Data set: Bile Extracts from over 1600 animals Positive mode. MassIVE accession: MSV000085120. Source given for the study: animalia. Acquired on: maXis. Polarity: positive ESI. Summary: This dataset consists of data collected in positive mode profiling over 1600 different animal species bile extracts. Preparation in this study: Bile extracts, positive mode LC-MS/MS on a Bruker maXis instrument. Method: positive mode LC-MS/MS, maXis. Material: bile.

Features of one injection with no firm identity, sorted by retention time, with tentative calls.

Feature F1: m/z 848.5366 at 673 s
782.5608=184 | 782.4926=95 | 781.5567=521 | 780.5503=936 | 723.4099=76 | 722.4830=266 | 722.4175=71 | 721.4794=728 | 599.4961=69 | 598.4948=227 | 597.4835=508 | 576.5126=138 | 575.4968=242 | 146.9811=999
Tentative composition C45H80NNaO10P+. This ion alone may not settle the call. (p = 0.56).
Annotated peaks: 146.9811: C2H5NaO4P+

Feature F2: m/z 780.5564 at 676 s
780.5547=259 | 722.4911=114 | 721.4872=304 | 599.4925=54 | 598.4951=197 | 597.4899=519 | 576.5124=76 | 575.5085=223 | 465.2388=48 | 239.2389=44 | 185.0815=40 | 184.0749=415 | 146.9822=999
Tentative composition C44H79NO8P+.

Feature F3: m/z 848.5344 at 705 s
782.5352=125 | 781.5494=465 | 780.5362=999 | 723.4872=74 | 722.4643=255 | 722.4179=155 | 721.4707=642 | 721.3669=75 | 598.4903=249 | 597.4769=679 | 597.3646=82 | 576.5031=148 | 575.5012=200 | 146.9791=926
Tentative composition C45H80NNaO10P+. This ion alone may not settle the call. (p = 0.51)

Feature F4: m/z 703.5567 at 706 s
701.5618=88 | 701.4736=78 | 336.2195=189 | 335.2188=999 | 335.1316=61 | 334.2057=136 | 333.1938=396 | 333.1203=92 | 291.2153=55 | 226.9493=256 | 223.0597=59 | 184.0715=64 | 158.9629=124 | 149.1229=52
Tentative composition C45H76NaO4+. A better scan would help confirm this.

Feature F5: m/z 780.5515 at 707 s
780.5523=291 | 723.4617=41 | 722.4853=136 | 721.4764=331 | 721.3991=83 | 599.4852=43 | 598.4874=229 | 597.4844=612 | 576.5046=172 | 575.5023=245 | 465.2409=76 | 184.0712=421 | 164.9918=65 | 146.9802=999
Tentative composition C44H79NO8P+. Likely class: Glycerophospholipids. (p = 0.58).
Annotated peaks: 465.2409: C25H38O6P+; 575.5023: C37H67O4+; 721.4764: C41H70O8P+ (C3H9N lost); 780.5523: precursor

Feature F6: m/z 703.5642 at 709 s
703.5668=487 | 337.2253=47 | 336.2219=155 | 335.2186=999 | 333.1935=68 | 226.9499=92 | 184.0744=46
Likely formula C45H76O4 ([M+Na]+, ion C45H76NaO4+). A better scan would help confirm this. (p = 0.70)

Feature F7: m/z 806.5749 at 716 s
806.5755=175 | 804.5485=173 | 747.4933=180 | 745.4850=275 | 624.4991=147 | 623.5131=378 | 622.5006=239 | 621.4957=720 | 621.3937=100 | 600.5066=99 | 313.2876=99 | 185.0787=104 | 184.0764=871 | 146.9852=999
Tentatively the lipid PC 38:6 (C46H80NO8P, [M+H]+). A better scan would help confirm this. (p = 0.61).
Annotated peaks: 146.9852: C4H4O4P+; 184.0764: C12H10NO+; 313.2876: C23H37+; 600.5066: C35H71NO4P+; 621.3937: C35H58O7P+; 747.4933: C43H72O8P+ (C3H9N lost); 806.5755: precursor

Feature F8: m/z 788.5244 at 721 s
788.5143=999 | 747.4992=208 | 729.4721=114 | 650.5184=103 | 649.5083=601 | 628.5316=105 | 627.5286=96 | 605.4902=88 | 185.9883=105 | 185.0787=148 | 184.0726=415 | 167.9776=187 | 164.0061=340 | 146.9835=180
Tentative composition C45H75NO8P+. A better scan would help confirm this. (p = 0.58).
Annotated peaks: 146.9835: C4H4O4P+; 184.0726: C5H15NO4P+; 628.5316: C40H70NO4+; 747.4992: C43H72O8P+ (C2H3N lost); 788.5143: precursor

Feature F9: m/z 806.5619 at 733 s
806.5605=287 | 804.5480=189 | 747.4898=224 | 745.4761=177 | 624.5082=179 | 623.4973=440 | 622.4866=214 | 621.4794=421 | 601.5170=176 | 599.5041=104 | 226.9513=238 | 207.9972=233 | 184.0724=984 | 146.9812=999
Tentative composition C46H81NO8P+. A better scan would help confirm this. (p = 0.80).
Annotated peaks: 184.0724: C5H15NO4P+; 599.5041: C39H67O4+; 601.5170: C39H69O4+; 621.4794: C34H70O7P+; 747.4898: C43H72O8P+ (C3H9N lost); 806.5605: precursor

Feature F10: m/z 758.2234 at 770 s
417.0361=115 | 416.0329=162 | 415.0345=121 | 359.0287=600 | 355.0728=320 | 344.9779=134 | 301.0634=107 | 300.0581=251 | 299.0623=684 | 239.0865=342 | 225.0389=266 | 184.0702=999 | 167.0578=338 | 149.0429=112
Likely siloxane background ion. (p = 0.95)

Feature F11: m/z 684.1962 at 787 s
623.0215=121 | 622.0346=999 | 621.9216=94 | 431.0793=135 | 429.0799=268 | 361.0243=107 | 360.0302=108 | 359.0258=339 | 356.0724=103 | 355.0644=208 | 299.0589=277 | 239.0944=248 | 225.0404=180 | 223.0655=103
Likely siloxane background ion. A better scan would help confirm this. (p = 0.93)

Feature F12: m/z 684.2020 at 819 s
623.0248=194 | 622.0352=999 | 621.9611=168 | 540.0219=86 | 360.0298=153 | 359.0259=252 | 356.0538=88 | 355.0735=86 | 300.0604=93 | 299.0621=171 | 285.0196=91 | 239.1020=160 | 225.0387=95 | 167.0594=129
Likely siloxane background ion. A better scan would help confirm this. (p = 0.93)
